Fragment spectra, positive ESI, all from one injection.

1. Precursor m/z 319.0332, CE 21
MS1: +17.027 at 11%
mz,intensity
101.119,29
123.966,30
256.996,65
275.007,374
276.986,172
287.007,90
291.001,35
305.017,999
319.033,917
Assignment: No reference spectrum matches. Tentative formulas, best first: C8H15O11S+ (score 0.73, explains 89%). If C8H15O11S+: main product ions: 305.017 C7H13O11S+, 287.007 C7H11O10S+, 276.986 C5H9O11S+, 275.007 C6H11O10S+, 256.996 C6H9O9S+. Mass differences fit C3H6 to 276.986. It comes off at 1.6 min.

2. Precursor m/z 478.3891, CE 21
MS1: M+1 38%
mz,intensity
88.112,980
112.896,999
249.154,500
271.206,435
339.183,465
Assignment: Best ion formula, uncertain: C29H52NO4+. This scan alone may not settle the call. Some main peaks are unassigned, so the spectrum may be mixed. It comes off at 1.7 min.

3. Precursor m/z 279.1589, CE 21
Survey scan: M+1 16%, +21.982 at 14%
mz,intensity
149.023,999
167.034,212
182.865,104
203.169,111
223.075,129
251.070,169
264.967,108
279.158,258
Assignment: Ion C16H23O4+, likely [M+H]+ of C16H22O4; structure open. Class: Benzene and substituted derivatives. This scan alone may not settle the call. It comes off at 1.7 min.
Peak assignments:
  279.158: C16H23O4+ precursor
  167.034: C8H7O4+
  149.023: C8H5O3+
Possible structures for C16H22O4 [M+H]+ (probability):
  Octyl hydrogen phthalate, CCCCCCCCOC(=O)c1ccccc1C(=O)O: 0.31
  Diisobutyl phthalate, CC(C)COC(=O)c1ccccc1C(=O)OCC(C)C: 0.10
  Dibutyl phthalate, CCCCOC(=O)c1ccccc1C(=O)OCCCC: 0.05
  not listed: 0.54

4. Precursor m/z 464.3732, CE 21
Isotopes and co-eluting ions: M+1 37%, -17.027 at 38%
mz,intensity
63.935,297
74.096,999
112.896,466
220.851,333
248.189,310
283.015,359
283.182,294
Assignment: Ion formula C28H50NO4+; adduct and structure open. This scan alone may not settle the call. Some main peaks are unassigned, so the spectrum may be mixed. It comes off at 1.7 min.

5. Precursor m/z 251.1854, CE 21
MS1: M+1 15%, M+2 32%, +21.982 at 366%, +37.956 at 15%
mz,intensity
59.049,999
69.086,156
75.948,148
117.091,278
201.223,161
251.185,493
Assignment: Likely Tetrapropylene glycol, CC(O)COC(C)COC(C)COC(C)CO (C12H26O5, [M+H]+). Class: Organooxygen compounds. It comes off at 1.7 min.
Peak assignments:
  251.185: C12H27O5+ precursor
  117.091: C6H13O2+
  59.049: C3H7O+
Possible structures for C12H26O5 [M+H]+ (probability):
  Tetrapropylene glycol, CC(O)COC(C)COC(C)COC(C)CO: 0.70
  not listed: 0.30

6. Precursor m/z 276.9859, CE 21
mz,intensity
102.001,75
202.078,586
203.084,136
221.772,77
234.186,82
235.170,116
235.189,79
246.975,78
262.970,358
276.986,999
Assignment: Reads as inorganic or metal-containing ion. This scan alone may not settle the call. The spectrum may be mixed. It comes off at 1.7 min.

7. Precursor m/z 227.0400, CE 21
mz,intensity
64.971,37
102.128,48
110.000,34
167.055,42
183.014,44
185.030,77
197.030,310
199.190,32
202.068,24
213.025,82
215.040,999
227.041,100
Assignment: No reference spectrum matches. Tentative formulas, best first: C7H15O4S2+ (score 0.35, explains 73%). Mass differences fit CH2O to 197.030. It comes off at 1.7 min.

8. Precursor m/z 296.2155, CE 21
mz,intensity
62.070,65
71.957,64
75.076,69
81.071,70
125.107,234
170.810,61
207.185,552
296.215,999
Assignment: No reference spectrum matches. Tentative formulas, best first: C16H30N3S+ (score 0.37, explains 49%). It comes off at 1.7 min.

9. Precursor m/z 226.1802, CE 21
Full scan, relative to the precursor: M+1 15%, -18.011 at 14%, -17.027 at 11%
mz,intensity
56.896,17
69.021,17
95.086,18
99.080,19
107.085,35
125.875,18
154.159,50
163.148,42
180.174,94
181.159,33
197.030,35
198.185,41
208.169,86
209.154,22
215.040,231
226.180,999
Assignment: Best ion formula, uncertain: C13H24NO2+. The call may need more than this one scan. It comes off at 1.7 min.
Peak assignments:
  226.180: C13H24NO2+ precursor
  209.154: C13H21O2+ (loss of NH3)
  208.169: C13H22NO+ (loss of H2O)
  198.185: C12H24NO+ (loss of CO)
  181.159: C12H21O+ (loss of CH3NO)
  180.174: C12H22N+ (loss of CH2O2)
  163.148: C12H19+ (loss of CH5NO2)
  154.159: C10H20N+ (loss of C3H4O2)
  107.085: C8H11+
  99.080: C6H11O+
  95.086: C7H11+

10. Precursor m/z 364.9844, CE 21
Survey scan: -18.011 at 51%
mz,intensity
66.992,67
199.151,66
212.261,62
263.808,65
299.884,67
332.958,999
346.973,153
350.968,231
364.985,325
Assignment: Reads as inorganic or metal-containing ion. It comes off at 1.7 min.

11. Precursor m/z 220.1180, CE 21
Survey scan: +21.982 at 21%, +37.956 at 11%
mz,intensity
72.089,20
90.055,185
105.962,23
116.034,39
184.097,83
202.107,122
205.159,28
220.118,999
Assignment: Likely pantothenic acid, CC(C)(CO)C(O)C(=O)NCCC(=O)O (C9H17NO5, [M+H]+). Class: Organooxygen compounds. It comes off at 1.7 min.
Peak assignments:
  220.118: C9H18NO5+ precursor
  202.107: C9H16NO4+ (loss of H2O)
  184.097: C9H14NO3+ (loss of 2 H2O)
  116.034: C4H6NO3+ from *C(=O)NCCC(=O)O
  90.055: C3H8NO2+
Possible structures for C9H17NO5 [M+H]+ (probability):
  pantothenic acid, CC(C)(CO)C(O)C(=O)NCCC(=O)O: 0.90
  not listed: 0.10

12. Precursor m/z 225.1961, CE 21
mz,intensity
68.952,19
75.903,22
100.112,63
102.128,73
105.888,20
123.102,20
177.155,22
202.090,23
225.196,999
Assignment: [M+H]+ of C13H24N2O; best candidate, uncertain: Dicyclohexylurea, O=C(NC1CCCCC1)NC1CCCCC1. It comes off at 1.7 min.
Peak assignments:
  225.196: C13H25N2O+ precursor
  102.128: C6H16N+
  100.112: C6H14N+
Possible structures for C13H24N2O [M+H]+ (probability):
  Dicyclohexylurea, O=C(NC1CCCCC1)NC1CCCCC1: 0.52
  not listed: 0.48

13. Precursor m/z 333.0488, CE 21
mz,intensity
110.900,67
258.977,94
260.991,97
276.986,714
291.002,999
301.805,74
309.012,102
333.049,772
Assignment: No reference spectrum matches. Tentative formulas, best first: C17H18BrO2+ (score 0.25, explains 65%). Mass differences fit C3H6 to 291.002, C4H8 to 276.986. It comes off at 1.7 min.

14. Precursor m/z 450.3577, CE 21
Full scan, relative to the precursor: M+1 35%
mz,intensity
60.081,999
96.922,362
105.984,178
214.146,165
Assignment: Best ion formula, uncertain: C27H48NO4+. This scan alone may not settle the call. It comes off at 1.7 min.
Peak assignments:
  60.081: C3H10N+

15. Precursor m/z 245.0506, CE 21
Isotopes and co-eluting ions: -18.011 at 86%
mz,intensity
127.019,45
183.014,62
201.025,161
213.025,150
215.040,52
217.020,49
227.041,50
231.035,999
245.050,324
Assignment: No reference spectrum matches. Tentative formulas, best first: C10H14ClN2OS+ (score 0.35, explains 84%); C9H14N2O2PS+ (score 0.11, explains 93%). Mass differences fit CH4O to 213.025. It comes off at 1.6 min.

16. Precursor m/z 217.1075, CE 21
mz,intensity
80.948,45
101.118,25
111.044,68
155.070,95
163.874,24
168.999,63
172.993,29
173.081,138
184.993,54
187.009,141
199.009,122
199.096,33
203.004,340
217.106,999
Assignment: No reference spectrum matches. No confident formula. The spectrum may be mixed. It comes off at 1.7 min.

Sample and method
Source: Homo sapiens; human cytomegalovirus
Mass spectrometer: Thermo Orbitrap Exploris 240
Preparation in this study: Cells scraped in cold 50% methanol, two chloroform extractions, dried under nitrogen, resuspended in chloroform:methanol:isopropanol 1:1:1. Reversed-phase Kinetex C18 LC, Orbitrap Exploris 240, positive mode.
Run details: strain: primary human foreskin fibroblasts (HFF); method: positive mode, reversed phase C18; time: 72 hours post infection; material: cultured primary fibroblast cells; treatment: HCMV infection with phosphonoacetic acid; dose: 100 ug/mL
Data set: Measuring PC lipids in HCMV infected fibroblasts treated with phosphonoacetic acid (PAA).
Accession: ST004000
